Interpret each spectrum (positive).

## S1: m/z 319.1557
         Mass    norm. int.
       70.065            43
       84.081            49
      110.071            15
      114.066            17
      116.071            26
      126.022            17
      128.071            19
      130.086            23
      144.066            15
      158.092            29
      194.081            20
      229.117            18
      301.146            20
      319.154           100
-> Mass differences fit H2O to 301.146. By mass alone: 144.066 C6H10NO3+, 116.071 C5H10NO2+, 84.081 C5H10N+, 70.065 C4H8N+. Possible markers: 84.081 (lysine or pipecolate immonium), 70.065 (proline immonium). No formula scored well. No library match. Retention 0.3 min.

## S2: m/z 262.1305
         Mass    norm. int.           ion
       70.065            29      C4H8N+
       72.081            25     C4H10N+
       81.034            22      C5H5O+
       84.081           100     C5H10N+
       85.028            25     C4H5O2+
      128.071            35   C6H10NO2+
      130.086            44   C6H12NO2+
      155.019            24
      170.093            60
      182.093            35  C10H14O3+•
      203.055            25 C8H11O6+ (loss of C3H9N)
      244.117            57 C11H18NO5+ (loss of H2O)
      246.086            37
      262.130            73 C11H20NO6+ (precursor)
-> Ion formula probably C11H20NO6+. Confidence 0.77. Retention 0.3 min.

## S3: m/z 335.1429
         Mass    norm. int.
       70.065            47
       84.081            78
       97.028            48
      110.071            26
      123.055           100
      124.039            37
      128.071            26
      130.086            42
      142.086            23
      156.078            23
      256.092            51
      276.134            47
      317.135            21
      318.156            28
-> By mass alone: 84.081 C5H10N+, 70.065 C4H8N+. Possible markers: 84.081 (lysine or pipecolate immonium), 70.065 (proline immonium). No formula scored well. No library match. Retention 0.4 min.

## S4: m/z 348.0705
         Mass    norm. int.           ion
       70.065             8      C4H8N+
       72.081             6     C4H10N+
       84.045             5     C4H6NO+
       84.081            20     C5H10N+
       97.028             9     C5H5O2+
      114.066             7    C4H8N3O+
      116.071             5   C5H10NO2+
      128.071             8   C6H10NO2+
      130.086            11   C6H12NO2+
      136.062           100     C5H6N5+
      137.066             6
      147.113             7
      152.057             5    C5H6N5O+
      173.128             5
-> Tentatively adenosine 5'-monophosphate, Nc1ncnc2c1ncn2C1OC(COP(=O)(O)O)C(O)C1O (C10H14N5O7P, [M+H]+). Confidence 0.64. Retention 0.4 min.
Structure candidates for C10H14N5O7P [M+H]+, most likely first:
  0.64 adenosine 5'-monophosphate, Nc1ncnc2c1ncn2C1OC(COP(=O)(O)O)C(O)C1O
  0.06 2'-Adenylic acid, Nc1ncnc2c1ncn2C1OC(CO)C(O)C1OP(=O)(O)O
  0.06 3'-AMP, Nc1ncnc2c1ncn2C1OC(CO)C(OP(=O)(O)O)C1O
  0.03 9-(5-O-phosphono-ribofuranosyl)-9H-purin-2-amine, Nc1ncc2ncn(C3OC(COP(=O)(O)O)C(O)C3O)c2n1
  0.21 none of these

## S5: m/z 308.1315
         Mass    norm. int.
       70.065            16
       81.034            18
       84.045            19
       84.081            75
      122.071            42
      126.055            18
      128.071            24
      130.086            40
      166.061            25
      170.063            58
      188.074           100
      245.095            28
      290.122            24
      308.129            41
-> Mass differences fit H2O to 290.122. By mass alone: 84.081 C5H10N+, 84.045 C4H6NO+, 70.065 C4H8N+. Possible markers: 84.081 (lysine or pipecolate immonium), 84.045 (glutamate or glutamine fragment), 70.065 (proline immonium). No formula scored well. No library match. Retention 0.3 min.

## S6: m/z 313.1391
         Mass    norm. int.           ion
       70.065            87      C4H8N+
       72.081            19     C4H10N+
       84.081            69     C5H10N+
       87.044            31     C4H7O2+
      101.060            17     C5H9O2+
      110.071            21
      114.066            21
      116.071            69   C5H10NO2+
      126.055            22    C6H8NO2+
      128.071            19   C6H10NO2+
      130.086            22   C6H12NO2+
      227.103            63 C10H15N2O4+ (loss of C4H6O2)
      295.129            43 C14H19N2O5+ (loss of H2O)
      313.139           100 C14H21N2O6+ (precursor)
-> Ion formula probably C14H21N2O6+. This spectrum alone may not be enough to confirm it. Confidence 0.73. Retention 0.5 min.

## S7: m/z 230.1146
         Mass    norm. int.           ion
       70.065            17      C4H8N+
       84.081             3     C5H10N+
       90.055             7    C3H8NO2+
       98.060             4     C5H8NO+
      100.076            12    C5H10NO+
      114.066             8    C4H8N3O+
      115.087             9   C5H11N2O+
      139.086             4 C7H11N2O+ (loss of C2H5NO3)
      141.066             3 C6H9N2O2+ (loss of C3H7NO2)
      159.076             9 C6H11N2O3+ (loss of C3H5NO)
      184.108            13 C8H14N3O2+ (loss of CH2O2)
      193.097             5
      211.108             6
      230.114           100 C9H16N3O4+ (precursor)
-> Ion C9H16N3O4+, likely [M+H]+ of C9H15N3O4; structure open. Confidence 0.70. Retention 0.4 min.

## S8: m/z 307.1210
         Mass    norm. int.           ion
       70.065            10      C4H8N+
       72.081             5     C4H10N+
       84.081            17     C5H10N+
       86.096             5     C5H12N+
      116.071             5   C5H10NO2+
      122.071            44     C6H8N3+
      130.086             6   C6H12NO2+
      144.048            40   C6H10NOS+
      164.082           100   C8H10N3O+
      165.086             8
-> Ion C14H19N4O2S+, likely [M]+ of C14H19N4O2S; structure open. Confidence 0.87. Retention 0.5 min.
Structure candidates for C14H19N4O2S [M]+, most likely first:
  0.16 CC(=O)Nc1nc(C)ncc1C[n+]1csc(CCO)c1C (in silico)
  0.08 CC(=O)OCCc1sc[n+](Cc2cnc(C)nc2N)c1C
  0.05 CC(=O)Nc1ccc(C[n+]2csc(CCO)c2C)c(N)n1
  0.71 none of these

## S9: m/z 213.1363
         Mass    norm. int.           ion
       70.065            11      C4H8N+
       84.081             9     C5H10N+
      113.082             6     C4H9N4+
      114.066             5 C4H8N3O+ (loss of C5H9NO)
      125.071             4 C6H9N2O+ (loss of C3H8N2O)
      140.107             5 C8H14NO+ (loss of CH3N3O)
      168.065             4
      168.113            13 C8H14N3O+ (loss of CH3NO)
      170.081             5
      183.149             4
      194.080             4
      195.125            10 C9H15N4O+ (loss of H2O)
      196.109             7
      213.135           100 C9H17N4O2+ (precursor)
-> Ion formula probably C9H17N4O2+. Confidence 0.85. Retention 0.5 min.

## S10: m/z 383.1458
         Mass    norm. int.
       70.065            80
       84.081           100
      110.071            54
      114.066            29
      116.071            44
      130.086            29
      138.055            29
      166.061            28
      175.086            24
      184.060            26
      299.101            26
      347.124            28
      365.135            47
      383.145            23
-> Mass differences fit H2O to 365.135, 2 H2O to 347.124. By mass alone: 116.071 C5H10NO2+, 84.081 C5H10N+, 70.065 C4H8N+. Possible markers: 84.081 (lysine or pipecolate immonium), 70.065 (proline immonium). No formula scored well. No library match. Retention 0.5 min.

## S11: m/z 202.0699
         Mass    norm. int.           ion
       70.065             7      C4H8N+
       72.081             7     C4H10N+
       84.081            10     C5H10N+
      100.024             7
      100.076            13    C5H10NO+
      102.055            20    C4H8NO2+
      114.066            74
      116.071             7
      128.071            35 C6H10NO2+ (loss of C2H2O3)
      142.050             7 C6H8NO3+ (loss of C2H4O2)
      142.086            13
      156.065            56 C7H10NO3+ (loss of CH2O2)
      179.993            10
      202.071           100 C8H12NO5+ (precursor)
-> Ion C8H12NO5+, likely [M+H]+ of C8H11NO5; structure open. Likely class: Carboxylic acids and derivatives. Confidence 0.75. Retention 0.3 min.

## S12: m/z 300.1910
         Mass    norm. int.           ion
       70.065             7      C4H8N+
       84.081            16     C5H10N+
      114.066            37    C4H8N3O+
      116.071             6
      130.086             4   C6H12NO2+
      157.097             6  C7H13N2O2+
      166.061             4
      171.113             5  C8H15N2O2+
      222.076             6
      237.159             8 C13H21N2O2+ (loss of CH5NO2)
      255.170            51 C13H23N2O3+ (loss of CH3NO)
      256.174             8
      264.086             5
      300.191           100 C14H26N3O4+ (precursor)
-> Ion formula probably C14H26N3O4+. This scan alone may not settle the call. Confidence 0.65. Retention 0.4 min.

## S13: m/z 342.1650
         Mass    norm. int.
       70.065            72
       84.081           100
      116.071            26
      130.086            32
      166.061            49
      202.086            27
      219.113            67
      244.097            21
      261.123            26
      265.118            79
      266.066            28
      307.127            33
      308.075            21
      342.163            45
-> Reads as metal adduct ion. Confidence 0.58. Retention 0.4 min.

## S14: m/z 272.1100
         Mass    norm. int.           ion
       70.065            24      C4H8N+
       84.081            44     C5H10N+
       87.044            16     C4H7O2+
      110.071            13
      114.066            79
      116.071            12
      130.086            16   C6H12NO2+
      132.077            28
      152.071            13   C8H10NO2+
      183.112            14
      198.986            12
      254.101            19 C10H17NNaO5+ (loss of H2O)
      255.105            14
      272.111           100 C10H19NNaO6+ (precursor)
-> Ion formula C10H19NNaO6+; adduct and structure open. This ion alone may not settle the call. Confidence 0.94. Retention 0.3 min.

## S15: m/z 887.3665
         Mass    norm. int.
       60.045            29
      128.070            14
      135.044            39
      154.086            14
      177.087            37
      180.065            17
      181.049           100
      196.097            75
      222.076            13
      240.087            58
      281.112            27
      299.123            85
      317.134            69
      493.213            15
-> By mass alone: 60.045 C2H6NO+. No formula scored well. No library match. Retention 0.4 min.

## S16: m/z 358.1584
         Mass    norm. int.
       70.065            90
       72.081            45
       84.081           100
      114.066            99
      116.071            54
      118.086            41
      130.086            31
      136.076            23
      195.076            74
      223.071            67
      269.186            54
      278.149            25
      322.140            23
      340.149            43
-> Mass differences fit H2O to 340.149. By mass alone: 118.086 C5H12NO2+, 116.071 C5H10NO2+, 84.081 C5H10N+, 72.081 C4H10N+, 70.065 C4H8N+. Possible markers: 84.081 (lysine or pipecolate immonium), 70.065 (proline immonium). Ranked ion formulas (unconfirmed): C15H24N3O7+ (score 0.23, explains 94%). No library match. Retention 0.5 min.

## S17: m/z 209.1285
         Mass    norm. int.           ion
       55.055            19       C4H7+
       83.049            10      C5H7O+
       84.081            19     C5H10N+
       87.044            87     C4H7O2+
      101.060            42     C5H9O2+
      109.076            46     C6H9N2+
      110.060            15 C6H8NO+ (loss of C5H9NO)
      114.066            10
      114.091             9 C6H12NO+ (loss of C5H5NO)
      123.092            65 C7H11N2+ (loss of C4H6O2)
      150.055            31 C8H8NO2+ (loss of C3H9N)
      164.070             9 C9H10NO2+ (loss of C2H7N)
      192.065            24
      209.128           100 C11H17N2O2+ (precursor)
-> Ion formula probably C11H17N2O2+. Confidence 0.78. Retention 0.4 min.

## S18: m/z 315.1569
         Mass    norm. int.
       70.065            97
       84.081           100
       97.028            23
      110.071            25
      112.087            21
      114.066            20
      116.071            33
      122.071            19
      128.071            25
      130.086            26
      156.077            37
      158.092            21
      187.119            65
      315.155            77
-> By mass alone: 116.071 C5H10NO2+, 84.081 C5H10N+, 70.065 C4H8N+. Possible markers: 84.081 (lysine or pipecolate immonium), 70.065 (proline immonium). No formula scored well. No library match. Retention 0.4 min.

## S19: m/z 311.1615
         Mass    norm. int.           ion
       70.065            11      C4H8N+
       84.081            25     C5H10N+
      100.076            10    C5H10NO+
      101.060            29     C5H9O2+
      118.086           100   C5H12NO2+
      119.090             6
      130.086            10   C6H12NO2+
      136.076             6    C8H10NO+
      148.076            10    C9H10NO+
      150.055            10    C8H8NO2+
      194.081            54  C10H12NO3+
      199.108            10  C9H15N2O3+
      266.150             7
      311.160            43 C15H23N2O5+ (precursor)
-> Ion formula probably C15H23N2O5+. This spectrum alone may not be enough to confirm it. Confidence 0.65. Retention 0.4 min.

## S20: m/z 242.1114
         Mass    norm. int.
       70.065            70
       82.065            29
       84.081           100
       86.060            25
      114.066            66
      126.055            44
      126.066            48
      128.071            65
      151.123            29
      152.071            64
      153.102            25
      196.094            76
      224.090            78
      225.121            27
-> By mass alone: 86.060 C4H8NO+, 84.081 C5H10N+, 82.065 C5H8N+, 70.065 C4H8N+. Possible markers: 84.081 (lysine or pipecolate immonium), 70.065 (proline immonium). No formula scored well. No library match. Retention 0.4 min.

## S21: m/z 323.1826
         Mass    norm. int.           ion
       58.066             8      C3H8N+
       60.056           100
       81.034             4      C5H5O+
       84.081            14     C5H10N+
      127.087            44   C6H11N2O+
      130.086             6   C6H12NO2+
      192.088             4   C8H10N5O+
      219.076             4 C11H11N2O3+
      238.155             6 C12H20N3O2+ (loss of C2H3N3O)
      264.134            24 C13H18N3O3+ (loss of CH5N3)
      305.112             4
-> Ion formula probably C14H23N6O3+. Confidence 0.58. Retention 0.4 min.

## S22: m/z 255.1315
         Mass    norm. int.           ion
       70.065            32      C4H8N+
       84.081            70     C5H10N+
       87.044            27     C4H7O2+
      109.076            25     C6H9N2+
      114.066            29
      123.055            47    C6H7N2O+
      126.022            91
      126.055            47    C6H8NO2+
      130.086            22   C6H12NO2+
      140.082            25
      152.071            29   C8H10NO2+
      153.066            69   C7H9N2O2+
      238.072            26
      255.134           100 C12H19N2O4+ (precursor)
-> Ion C12H19N2O4+, likely [M+H]+ of C12H18N2O4; structure open. Likely class: Carboxylic acids and derivatives. Confidence 0.74. Retention 0.4 min.
Structure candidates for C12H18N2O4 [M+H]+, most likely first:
  0.22 Pyridosine, Cc1cc(=O)c(O)cn1CCCCC(N)C(=O)O
  0.06 Furosine, NC(CCCCNCC(=O)c1ccco1)C(=O)O
  0.72 none of these

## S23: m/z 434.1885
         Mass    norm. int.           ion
       70.065             8      C4H8N+
       72.081            20     C4H10N+
       84.081             5     C5H10N+
      127.087            15   C6H11N2O+
      169.097            39  C8H13N2O2+
      183.113             5  C9H15N2O2+
      201.069            23
      235.057             5
      240.170             5 C12H22N3O2+
      272.142             5 C12H22N3O2S+
      306.130             5 C12H24N3O2S2+
      323.157            11 C12H27N4O2S2+
      416.178             7 C17H30N5O3S2+ (loss of H2O)
      434.189           100 C17H32N5O4S2+ (precursor)
-> Ion C17H32N5O4S2+, likely [M+H]+ of C17H31N5O4S2; structure open. Likely class: Carboxylic acids and derivatives. Confidence 0.87. Retention 0.4 min.

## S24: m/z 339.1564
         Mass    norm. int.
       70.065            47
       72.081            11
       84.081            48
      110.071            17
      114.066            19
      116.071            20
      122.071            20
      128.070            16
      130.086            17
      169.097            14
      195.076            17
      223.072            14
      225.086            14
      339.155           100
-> By mass alone: 116.071 C5H10NO2+, 84.081 C5H10N+, 72.081 C4H10N+, 70.065 C4H8N+. Possible markers: 84.081 (lysine or pipecolate immonium), 70.065 (proline immonium). No formula scored well. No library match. Retention 0.5 min.

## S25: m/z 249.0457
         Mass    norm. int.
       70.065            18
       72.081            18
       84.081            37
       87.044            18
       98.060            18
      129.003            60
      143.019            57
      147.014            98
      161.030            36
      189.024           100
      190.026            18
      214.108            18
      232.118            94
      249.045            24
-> Mass differences fit C2H4O2 to 189.024. No formula scored well. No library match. Retention 0.3 min.

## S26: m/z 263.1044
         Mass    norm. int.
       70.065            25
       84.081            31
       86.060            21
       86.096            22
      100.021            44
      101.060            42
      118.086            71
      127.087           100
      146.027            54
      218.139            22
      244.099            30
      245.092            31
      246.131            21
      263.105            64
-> By mass alone: 118.086 C5H12NO2+, 86.096 C5H12N+, 86.060 C4H8NO+, 84.081 C5H10N+, 70.065 C4H8N+. Possible markers: 86.096 (leucine or isoleucine immonium), 84.081 (lysine or pipecolate immonium), 70.065 (proline immonium). Ranked ion formulas (unconfirmed): C10H19N2O4S+ (score 0.43, explains 70%). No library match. Retention 0.5 min.

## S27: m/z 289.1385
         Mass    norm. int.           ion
       70.065            43      C4H8N+
       72.081            24     C4H10N+
       84.081            57     C5H10N+
      116.071            31   C5H10NO2+
      154.086            25   C8H12NO2+
      194.081            33 C10H12NO3+ (loss of C2H9NO3)
      198.076            59 C9H12NO4+ (loss of C3H9NO2)
      208.097            42 C11H14NO3+ (loss of CH7NO3)
      210.112            24 C11H16NO3+ (loss of CH5NO3)
      236.092            61 C12H14NO4+ (loss of 2 H2O + NH3)
      254.102           100 C12H16NO5+ (loss of H2O + NH3)
      271.128            28 C12H19N2O5+ (loss of H2O)
      272.112            59 C12H18NO6+ (loss of NH3)
      289.139            74 C12H21N2O6+ (precursor)
-> Ion C12H21N2O6+, likely [M+H]+ of C12H20N2O6; structure open. Confidence 0.73. Retention 0.4 min.

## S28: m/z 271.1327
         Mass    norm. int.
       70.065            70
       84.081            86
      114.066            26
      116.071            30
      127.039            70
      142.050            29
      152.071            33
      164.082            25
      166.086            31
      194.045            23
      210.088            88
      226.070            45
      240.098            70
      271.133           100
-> By mass alone: 84.081 C5H10N+, 70.065 C4H8N+. Possible markers: 84.081 (lysine or pipecolate immonium), 70.065 (proline immonium). No formula scored well. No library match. Retention 0.5 min.

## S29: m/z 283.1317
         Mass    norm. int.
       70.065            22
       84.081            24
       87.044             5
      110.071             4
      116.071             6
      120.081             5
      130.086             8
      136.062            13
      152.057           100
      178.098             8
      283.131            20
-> By mass alone: 120.081 C8H10N+, 116.071 C5H10NO2+, 84.081 C5H10N+, 70.065 C4H8N+. Possible markers: 84.081 (lysine or pipecolate immonium), 70.065 (proline immonium). No formula scored well. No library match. Retention 0.4 min.

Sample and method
Species: Mus musculus
MS platform: Q Exactive
Study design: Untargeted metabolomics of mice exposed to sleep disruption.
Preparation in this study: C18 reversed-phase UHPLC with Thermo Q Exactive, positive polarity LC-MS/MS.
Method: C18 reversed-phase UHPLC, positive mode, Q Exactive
Strain: C57BL/6N
Treatment: sleep disruption (group not specified)
Project: ONR MouseStudy
